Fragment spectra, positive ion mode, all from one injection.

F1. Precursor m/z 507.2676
89.0606:0.08 C4H9O2+;
95.0881:0.10;
109.1023:0.07 C8H13+;
115.0441:0.07;
121.0694:0.09;
142.1056:0.07;
169.2134:0.07;
176.9904:0.09;
187.1470:0.07;
195.0031:1.00;
196.0012:0.07;
204.0888:0.08;
227.0751:0.07;
257.2426:0.07;
291.0757:0.07;
308.9391:0.11;
313.2736:0.50 C19H37O3+;
314.2735:0.20;
361.3058:0.07;
404.1267:0.08;
489.2538:0.07 C22H43NaO8P+ (H2O lost);
507.2678:0.15 C22H45NaO9P+ precursor
Annotation: Likely the lipid LPG 16:0 (C22H45O9P, [M+Na]+). A better scan would help confirm this. Elutes at 6.5 min.

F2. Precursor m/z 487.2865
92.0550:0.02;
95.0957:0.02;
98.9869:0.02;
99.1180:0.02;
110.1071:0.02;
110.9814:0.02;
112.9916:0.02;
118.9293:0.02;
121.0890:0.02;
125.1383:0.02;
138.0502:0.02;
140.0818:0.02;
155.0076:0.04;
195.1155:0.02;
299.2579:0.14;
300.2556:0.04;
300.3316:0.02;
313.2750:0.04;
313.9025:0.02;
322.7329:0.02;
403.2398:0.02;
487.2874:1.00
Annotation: Fragments with one fitting formula: 99.1180 C7H15+. No confident formula. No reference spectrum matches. Elutes at 6.3 min.

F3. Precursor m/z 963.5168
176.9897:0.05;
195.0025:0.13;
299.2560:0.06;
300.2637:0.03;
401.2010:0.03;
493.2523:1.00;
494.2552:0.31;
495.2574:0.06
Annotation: Ion formula probably C42H86NaO18P2+. Elutes at 6.2 min.

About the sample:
Source given for the study: environmental samples
Acquired on: maXis
Preparation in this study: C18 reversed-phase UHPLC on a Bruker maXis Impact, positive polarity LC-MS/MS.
Study design: Bacteria isolated from several cave sites were profiled by untargeted LC-MS/MS metabolomics. Samples were run on multi-well plates together with blank and wash runs.
Run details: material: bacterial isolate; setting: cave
Data set: Cave Bacteria Metabolic Profiling
